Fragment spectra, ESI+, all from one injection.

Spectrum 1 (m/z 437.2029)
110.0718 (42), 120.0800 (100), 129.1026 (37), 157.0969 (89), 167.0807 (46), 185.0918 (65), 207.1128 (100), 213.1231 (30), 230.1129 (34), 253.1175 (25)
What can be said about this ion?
No annotation. RT 2.5 min.

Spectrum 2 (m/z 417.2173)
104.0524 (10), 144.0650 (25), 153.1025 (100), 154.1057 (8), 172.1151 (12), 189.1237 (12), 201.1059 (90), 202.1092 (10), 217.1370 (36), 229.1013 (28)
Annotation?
C18H33N4O5S+; most likely C18H32N4O5S as [M+H]+. No structure assigned. Class: Polypeptides. RT 2.8 min.
Possible structures for C18H32N4O5S [M+H]+ (probability): CSCCC(NC(=O)C1CCCN1)C(=O)NC(CC(C)C)C(=O)NCC(=O)O (in silico) (12%) | other (88%)
Peak formulas, by exact mass: m/z 217.1370 C10H21N2OS+ | m/z 201.1059 C9H17N2OS+ | m/z 189.1237 C8H17N2O3+ | m/z 172.1151 C9H18NS+ | m/z 153.1025 C8H13N2O+ | m/z 144.0650 C6H10NO3+ | m/z 104.0524 C4H10NS+

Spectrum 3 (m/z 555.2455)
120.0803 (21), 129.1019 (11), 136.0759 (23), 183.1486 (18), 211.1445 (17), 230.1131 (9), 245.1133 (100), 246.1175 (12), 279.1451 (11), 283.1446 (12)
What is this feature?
Best ion formula, uncertain: C28H35N4O8+. RT 3.1 min.
Possible structures for C28H34N4O8 [M+H]+ (probability): NC(Cc1ccccc1)C(=O)NC(Cc1ccc(O)cc1)C(=O)N1CCCC1C(=O)NC(CCC(=O)O)C(=O)O (in silico) (8%) | NC(Cc1ccc(O)cc1)C(=O)NC(Cc1ccccc1)C(=O)N1CCCC1C(=O)NC(CCC(=O)O)C(=O)O (in silico) (4%) | other (88%)
Peak formulas, by exact mass: m/z 283.1446 C17H19N2O2+ | m/z 245.1133 C10H17N2O5+ | m/z 230.1131 C9H16N3O4+ | m/z 211.1445 C11H19N2O2+ | m/z 183.1486 C10H19N2O+ | m/z 136.0759 C8H10NO+ | m/z 129.1019 C6H13N2O+ | m/z 120.0803 C8H10N+

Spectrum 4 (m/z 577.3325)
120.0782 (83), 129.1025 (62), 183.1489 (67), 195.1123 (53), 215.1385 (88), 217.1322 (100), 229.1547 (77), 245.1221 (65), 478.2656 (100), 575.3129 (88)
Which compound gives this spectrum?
Unknown. RT 3.6 min.

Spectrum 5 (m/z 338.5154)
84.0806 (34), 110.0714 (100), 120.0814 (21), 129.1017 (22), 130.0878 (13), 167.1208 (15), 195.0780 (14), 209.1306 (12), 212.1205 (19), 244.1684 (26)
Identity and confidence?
Fragments with one fitting formula: 84.0806 C5H10N+. Possible markers: 84.0806 (lysine or pipecolate immonium). RT 4.2 min.

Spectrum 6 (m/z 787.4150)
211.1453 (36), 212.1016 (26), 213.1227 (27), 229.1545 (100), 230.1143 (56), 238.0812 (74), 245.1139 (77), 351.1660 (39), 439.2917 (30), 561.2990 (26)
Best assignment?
Unknown. RT 4.2 min.

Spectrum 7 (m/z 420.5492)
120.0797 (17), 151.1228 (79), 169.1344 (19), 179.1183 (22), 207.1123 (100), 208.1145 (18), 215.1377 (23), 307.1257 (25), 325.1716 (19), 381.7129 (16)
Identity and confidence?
Unknown. RT 4.2 min.

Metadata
Source given for the study: environmental samples
Instrument: maXis
Preparation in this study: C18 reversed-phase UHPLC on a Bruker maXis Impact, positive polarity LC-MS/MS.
Setting: cave
Material: bacterial isolate
Project: Cave Bacteria Metabolic Profiling
Repository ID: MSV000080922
